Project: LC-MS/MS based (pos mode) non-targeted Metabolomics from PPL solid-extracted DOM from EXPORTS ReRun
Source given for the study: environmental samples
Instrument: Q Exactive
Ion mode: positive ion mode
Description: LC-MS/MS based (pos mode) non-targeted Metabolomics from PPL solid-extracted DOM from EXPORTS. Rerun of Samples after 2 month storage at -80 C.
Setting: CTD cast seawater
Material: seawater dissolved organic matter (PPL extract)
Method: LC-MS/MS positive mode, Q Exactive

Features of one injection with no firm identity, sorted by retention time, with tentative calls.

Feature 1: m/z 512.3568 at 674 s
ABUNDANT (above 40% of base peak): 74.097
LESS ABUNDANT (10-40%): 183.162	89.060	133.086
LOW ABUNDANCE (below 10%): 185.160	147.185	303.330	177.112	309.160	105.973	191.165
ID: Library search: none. Formula candidates: C28H50NO7+ 0.19. Small ions: 89.060 C4H9O2+, 74.097 C4H12N+. Often a marker: 89.060 (polyethylene glycol unit); isomers are possible.

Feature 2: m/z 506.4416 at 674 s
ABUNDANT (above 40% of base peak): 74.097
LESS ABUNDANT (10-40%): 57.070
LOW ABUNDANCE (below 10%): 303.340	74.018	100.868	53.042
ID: Composition C28H60NO6+; not identified further. A better scan would help confirm this.
Peaks: 57.070 C4H9+

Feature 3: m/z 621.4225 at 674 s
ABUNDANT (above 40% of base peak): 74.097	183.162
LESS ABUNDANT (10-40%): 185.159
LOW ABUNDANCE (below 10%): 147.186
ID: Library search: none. Formula candidates: C33H57N4O7+ 0.08. Small ions: 74.097 C4H12N+.

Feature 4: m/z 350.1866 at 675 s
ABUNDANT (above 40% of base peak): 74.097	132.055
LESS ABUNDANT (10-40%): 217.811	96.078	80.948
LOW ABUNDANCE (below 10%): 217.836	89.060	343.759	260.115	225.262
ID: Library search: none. No formula scored well. Small ions: 89.060 C4H9O2+, 74.097 C4H12N+.

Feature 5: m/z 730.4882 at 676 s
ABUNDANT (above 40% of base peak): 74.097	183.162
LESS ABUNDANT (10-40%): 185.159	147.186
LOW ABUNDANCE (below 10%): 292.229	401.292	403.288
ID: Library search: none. Formula candidates: C42H68NO9+ 0.49. Small ions: 74.097 C4H12N+.

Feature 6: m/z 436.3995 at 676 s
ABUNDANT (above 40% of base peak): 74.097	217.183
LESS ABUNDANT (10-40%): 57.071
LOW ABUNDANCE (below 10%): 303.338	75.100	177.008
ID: Composition C24H54NO5+; not identified further. A better scan would help confirm this.
Peaks: 57.071 C4H9+

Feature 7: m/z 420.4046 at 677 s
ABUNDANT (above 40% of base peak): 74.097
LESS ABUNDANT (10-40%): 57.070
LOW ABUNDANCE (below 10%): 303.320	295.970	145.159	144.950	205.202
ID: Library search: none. No formula scored well. Small ions: 145.159 C9H21O+, 74.097 C4H12N+, 57.070 C4H9+.

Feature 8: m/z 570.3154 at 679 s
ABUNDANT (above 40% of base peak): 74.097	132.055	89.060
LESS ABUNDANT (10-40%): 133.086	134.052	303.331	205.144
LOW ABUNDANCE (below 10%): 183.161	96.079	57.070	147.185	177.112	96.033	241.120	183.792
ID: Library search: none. No formula scored well. Small ions: 133.086 C6H13O3+, 89.060 C4H9O2+, 74.097 C4H12N+, 57.070 C4H9+. Often a marker: 133.086 (polyethylene glycol unit), 89.060 (polyethylene glycol unit); isomers are possible.
